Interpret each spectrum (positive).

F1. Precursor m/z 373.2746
67.055:19[C5H7+] 81.070:33[C6H9+] 90.977:58 95.086:19[C7H11+] 149.096:19[C10H13O+] 189.128:20[C13H17O+] 277.180:45[C17H25O3+ (loss of C7H12)] 313.214:100 337.253:25[C24H33O+ (loss of 2 H2O)] 355.264:28[C24H35O2+ (loss of H2O)]
Call: Ion formula probably C24H37O3+. Possibly formed in the source. Retention time: 301 s.

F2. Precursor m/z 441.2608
69.070:12[C5H9+] 83.086:13[C6H11+] 90.977:49 98.984:42[H4O4P+] 155.011:100[C3H8O5P+] 158.964:15 165.091:32[C10H13O2+] 173.021:16[C3H10O6P+] 216.076:26 229.047:17[C6H14O7P+]
Call: A weak lead: LPG O-14:1, C20H41O8P, [M+H]+. Retention time: 307 s.

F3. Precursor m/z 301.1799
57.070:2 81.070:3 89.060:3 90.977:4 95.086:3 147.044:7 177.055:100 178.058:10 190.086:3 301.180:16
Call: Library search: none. Tentative formulas, best first: C19H25O3+ (70% of fragment height). If C19H25O3+: peaks explained: 177.055 C10H9O3+, 147.044 C9H7O2+. Retention time: 315 s.

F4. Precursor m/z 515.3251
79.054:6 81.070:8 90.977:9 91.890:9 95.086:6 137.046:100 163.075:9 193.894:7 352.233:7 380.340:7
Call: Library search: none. No formula scored well. Fragments with one fitting formula: 137.046 C5H5N4O+, 95.086 C7H11+, 81.070 C6H9+, 79.054 C6H7+. Retention time: 319 s.

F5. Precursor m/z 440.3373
81.070:16[C6H9+] 89.060:20 90.977:100 95.086:17[C7H11+] 109.101:27[C8H13+] 119.086:15[C9H11+] 133.101:18[C10H13+] 158.964:28 165.091:23[C10H13O2+] 226.952:16
Call: Ion formula probably C25H46NO5+. Retention time: 322 s.

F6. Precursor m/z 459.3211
69.070:33[C5H9+] 81.070:35[C6H9+] 95.086:40[C7H11+] 107.086:24[C8H11+] 109.101:28[C8H13+] 119.086:96[C9H11+] 123.117:21[C9H15+] 139.051:91[C6H7N2O2+] 165.091:95[C10H13O2+] 459.322:100[C27H43N2O4+ precursor]
Call: Ion formula probably C27H43N2O4+. Retention time: 332 s.

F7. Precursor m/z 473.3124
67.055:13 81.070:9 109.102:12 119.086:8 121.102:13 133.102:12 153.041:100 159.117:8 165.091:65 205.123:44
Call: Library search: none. Tentative formulas, best first: C26H41N4O4+ (100% of fragment height). Fragments with one fitting formula: 159.117 C12H15+, 133.102 C10H13+, 121.102 C9H13+, 119.086 C9H11+, 109.102 C8H13+, 81.070 C6H9+, 67.055 C5H7+. Retention time: 347 s.

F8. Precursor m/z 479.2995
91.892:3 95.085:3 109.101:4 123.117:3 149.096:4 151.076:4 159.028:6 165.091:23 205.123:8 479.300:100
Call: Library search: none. No formula scored well. Fragments with one fitting formula: 149.096 C10H13O+, 123.117 C9H15+, 109.101 C8H13+, 95.085 C7H11+. Retention time: 348 s.

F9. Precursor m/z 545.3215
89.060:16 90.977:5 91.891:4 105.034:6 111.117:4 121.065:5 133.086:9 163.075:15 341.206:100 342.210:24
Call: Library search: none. No formula scored well. Fragments with one fitting formula: 133.086 C6H13O3+, 89.060 C4H9O2+. Possible markers: 89.060 (polyethylene glycol unit). Retention time: 350 s.

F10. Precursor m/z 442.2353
81.070:3[C6H9+] 95.086:5[C7H11+] 107.086:2[C8H11+] 109.101:3[C8H13+] 123.117:2[C9H15+] 142.948:6 165.091:34[C10H13O2+] 166.095:3 205.123:3[C13H17O2+] 442.236:100[C27H33NNaO3+ precursor]
Call: Tentatively Isohericerin, COc1cc2c(c(O)c1CC=C(C)CCC=C(C)C)CN(CCc1ccccc1)C2=O or a related isomer (C27H33NO3, [M+Na]+). Likely class: Isoindoles and derivatives. This ion alone may not settle the call. Retention time: 355 s.

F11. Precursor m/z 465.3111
95.086:11[C7H11+] 105.070:28[C8H9+] 151.076:83[C9H11O2+] 164.930:23 174.113:36[C8H16NO3+] 191.107:22[C12H15O2+] 241.216:13[C15H29O2+] 296.128:11[C18H18NO3+] 420.254:100[C27H34NO3+ (loss of C2H7N)] 421.257:26
Call: Ion formula probably C29H41N2O3+. Retention time: 355 s.

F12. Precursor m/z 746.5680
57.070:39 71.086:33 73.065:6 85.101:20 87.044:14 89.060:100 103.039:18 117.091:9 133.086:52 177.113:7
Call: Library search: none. No formula scored well. Fragments with one fitting formula: 133.086 C6H13O3+, 117.091 C6H13O2+, 103.039 C4H7O3+, 89.060 C4H9O2+, 87.044 C4H7O2+, 85.101 C6H13+, 73.065 C4H9O+, 71.086 C5H11+, 57.070 C4H9+. Possible markers: 133.086 (polyethylene glycol unit), 89.060 (polyethylene glycol unit). Retention time: 357 s.

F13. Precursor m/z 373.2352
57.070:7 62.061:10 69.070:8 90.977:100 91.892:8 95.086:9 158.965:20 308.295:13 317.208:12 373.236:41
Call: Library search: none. No formula scored well. Fragments with one fitting formula: 95.086 C7H11+, 69.070 C5H9+, 62.061 C2H8NO+, 57.070 C4H9+. Retention time: 369 s.

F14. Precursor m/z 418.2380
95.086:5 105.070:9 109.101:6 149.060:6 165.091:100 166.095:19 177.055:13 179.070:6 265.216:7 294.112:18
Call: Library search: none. Tentative formulas, best first: C27H32NO3+ (82% of fragment height); C19H36N3O5S+ (90% of fragment height). The first would be C27H31NO3 as [M+H]+. If C27H32NO3+: fragments: 294.112 C18H16NO3+, 179.070 C10H11O3+, 177.055 C10H9O3+, 165.091 C10H13O2+, 149.060 C9H9O2+, 109.101 C8H13+, 105.070 C8H9+, 95.086 C7H11+. Retention time: 369 s.

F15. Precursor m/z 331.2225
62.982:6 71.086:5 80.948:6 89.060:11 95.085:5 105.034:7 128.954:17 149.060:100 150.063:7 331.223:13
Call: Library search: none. Tentative formulas, best first: C16H31N2O5+ (39% of fragment height). Fragments with one fitting formula: 89.060 C4H9O2+, 71.086 C5H11+. Retention time: 386 s.

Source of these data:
Organism: Homo sapiens
MS platform: Q Exactive
Study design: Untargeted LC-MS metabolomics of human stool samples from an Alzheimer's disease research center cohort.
Sample: material: stool
Dataset: U19 Stanford ADRC Samples
